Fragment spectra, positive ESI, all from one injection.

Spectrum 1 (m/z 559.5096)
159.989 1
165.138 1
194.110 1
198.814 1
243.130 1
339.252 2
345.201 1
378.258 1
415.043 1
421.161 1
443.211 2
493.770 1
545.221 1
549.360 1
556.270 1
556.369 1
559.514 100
Best ion formula, uncertain: C34H68N2NaO2+. Another ion of the same compound would help confirm this. RT = 2.9 min

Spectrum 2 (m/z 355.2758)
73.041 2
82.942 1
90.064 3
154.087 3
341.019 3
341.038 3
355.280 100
Likely siloxane background ion. A better scan would help confirm this. RT = 2.8 min

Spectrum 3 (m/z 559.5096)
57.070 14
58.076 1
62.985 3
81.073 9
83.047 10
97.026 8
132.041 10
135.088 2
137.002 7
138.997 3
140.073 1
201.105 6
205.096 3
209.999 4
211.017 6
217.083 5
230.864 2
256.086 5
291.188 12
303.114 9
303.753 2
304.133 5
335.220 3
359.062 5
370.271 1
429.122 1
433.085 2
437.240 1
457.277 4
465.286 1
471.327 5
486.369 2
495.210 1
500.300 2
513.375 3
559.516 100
Best ion formula, uncertain: C34H68N2NaO2+. Another ion of the same compound would help confirm this. RT = 2.8 min

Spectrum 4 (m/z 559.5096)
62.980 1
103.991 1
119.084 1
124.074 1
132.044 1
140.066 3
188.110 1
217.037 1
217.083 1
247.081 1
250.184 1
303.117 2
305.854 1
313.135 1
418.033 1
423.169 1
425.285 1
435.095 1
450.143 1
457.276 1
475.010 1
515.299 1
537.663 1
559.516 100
Best ion formula, uncertain: C34H68N2NaO2+. Another ion of the same compound would help confirm this. RT = 2.8 min

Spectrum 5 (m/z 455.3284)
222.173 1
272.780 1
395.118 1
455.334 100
Best ion formula, uncertain: C24H48NaO6+. A better scan would help confirm this. RT = 2.8 min

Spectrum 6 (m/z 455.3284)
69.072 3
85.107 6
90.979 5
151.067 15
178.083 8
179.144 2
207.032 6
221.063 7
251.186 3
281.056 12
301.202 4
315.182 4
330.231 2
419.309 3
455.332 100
Best ion formula, uncertain: C24H48NaO6+. A better scan would help confirm this. RT = 2.9 min

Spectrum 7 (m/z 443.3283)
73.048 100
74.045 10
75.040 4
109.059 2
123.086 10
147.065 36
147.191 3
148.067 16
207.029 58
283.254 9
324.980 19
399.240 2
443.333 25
Likely siloxane background ion. RT = 2.7 min

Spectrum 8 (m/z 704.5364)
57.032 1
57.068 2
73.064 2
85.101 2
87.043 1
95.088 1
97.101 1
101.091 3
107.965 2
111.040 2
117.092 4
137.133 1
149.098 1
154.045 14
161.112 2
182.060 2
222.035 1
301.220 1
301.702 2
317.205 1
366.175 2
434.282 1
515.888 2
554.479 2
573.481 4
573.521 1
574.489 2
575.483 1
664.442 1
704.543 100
Fragments with one fitting formula: 117.092 C6H13O2+, 87.043 C4H7O2+, 85.101 C6H13+, 57.068 C4H9+, 57.032 C3H5O+. RT = 3.0 min

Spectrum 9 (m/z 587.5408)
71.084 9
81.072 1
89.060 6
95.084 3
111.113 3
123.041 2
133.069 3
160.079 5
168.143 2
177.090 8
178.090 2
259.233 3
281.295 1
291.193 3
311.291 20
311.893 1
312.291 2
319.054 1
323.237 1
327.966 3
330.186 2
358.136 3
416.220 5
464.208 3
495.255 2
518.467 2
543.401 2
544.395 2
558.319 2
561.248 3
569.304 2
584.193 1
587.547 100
Best ion formula, uncertain: C36H72N2NaO2+. Another ion of the same compound would help confirm this. RT = 3.0 min

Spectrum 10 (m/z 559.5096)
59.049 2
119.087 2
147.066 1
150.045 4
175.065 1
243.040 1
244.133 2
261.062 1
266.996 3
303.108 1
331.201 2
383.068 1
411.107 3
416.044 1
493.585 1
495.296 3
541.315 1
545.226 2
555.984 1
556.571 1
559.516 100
Best ion formula, uncertain: C34H68N2NaO2+. Another ion of the same compound would help confirm this. RT = 2.9 min

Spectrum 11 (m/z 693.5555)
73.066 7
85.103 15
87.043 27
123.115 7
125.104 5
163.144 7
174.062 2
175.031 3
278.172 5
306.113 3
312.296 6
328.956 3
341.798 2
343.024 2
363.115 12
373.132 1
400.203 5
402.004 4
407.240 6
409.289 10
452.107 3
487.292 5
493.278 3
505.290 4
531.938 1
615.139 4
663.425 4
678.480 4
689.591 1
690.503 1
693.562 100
Fragments with one fitting formula: 87.043 C4H7O2+, 73.066 C4H9O+. RT = 3.0 min

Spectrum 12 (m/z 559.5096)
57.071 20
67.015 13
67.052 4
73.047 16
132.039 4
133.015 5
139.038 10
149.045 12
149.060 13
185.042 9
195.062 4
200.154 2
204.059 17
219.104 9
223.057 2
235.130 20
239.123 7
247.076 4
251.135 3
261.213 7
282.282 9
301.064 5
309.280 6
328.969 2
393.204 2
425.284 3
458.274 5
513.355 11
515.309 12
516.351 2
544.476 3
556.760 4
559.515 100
Best ion formula, uncertain: C34H68N2NaO2+. Another ion of the same compound would help confirm this. RT = 2.9 min

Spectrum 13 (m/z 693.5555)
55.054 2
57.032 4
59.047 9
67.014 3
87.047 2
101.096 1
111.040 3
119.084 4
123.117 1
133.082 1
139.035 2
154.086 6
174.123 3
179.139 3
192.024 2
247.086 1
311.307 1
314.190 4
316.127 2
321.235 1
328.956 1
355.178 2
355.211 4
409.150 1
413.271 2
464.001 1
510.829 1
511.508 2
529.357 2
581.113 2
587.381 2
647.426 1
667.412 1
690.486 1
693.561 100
Fragments with one fitting formula: 123.117 C9H15+, 57.032 C3H5O+, 55.054 C4H7+. RT = 2.8 min

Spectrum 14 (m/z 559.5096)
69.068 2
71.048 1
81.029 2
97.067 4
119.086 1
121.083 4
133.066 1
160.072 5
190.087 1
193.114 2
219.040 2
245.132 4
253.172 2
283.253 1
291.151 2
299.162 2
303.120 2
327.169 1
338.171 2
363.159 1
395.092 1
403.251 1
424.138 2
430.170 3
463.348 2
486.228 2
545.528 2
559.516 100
Best ion formula, uncertain: C34H68N2NaO2+. Another ion of the same compound would help confirm this. RT = 2.8 min

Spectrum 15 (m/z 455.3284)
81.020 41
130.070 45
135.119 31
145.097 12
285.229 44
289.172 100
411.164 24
Best ion formula, uncertain: C24H48NaO6+. A better scan would help confirm this. Much of the strong signal is not assigned to this ion. RT = 2.8 min

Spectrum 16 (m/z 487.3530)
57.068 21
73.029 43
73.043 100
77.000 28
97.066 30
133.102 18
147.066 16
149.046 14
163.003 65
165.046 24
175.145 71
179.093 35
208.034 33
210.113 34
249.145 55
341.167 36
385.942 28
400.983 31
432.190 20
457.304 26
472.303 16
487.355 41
Fragments with one fitting formula: 97.066 C6H9O+, 73.029 C3H5O2+, 57.068 C4H9+. RT = 2.8 min

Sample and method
Source: Antarctic bacteria
MS platform: Agilent QTOF
Preparation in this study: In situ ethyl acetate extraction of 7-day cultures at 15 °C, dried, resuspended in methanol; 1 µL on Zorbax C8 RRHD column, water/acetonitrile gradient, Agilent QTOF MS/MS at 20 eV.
Medium: GYA
Treatment: untreated control
Project: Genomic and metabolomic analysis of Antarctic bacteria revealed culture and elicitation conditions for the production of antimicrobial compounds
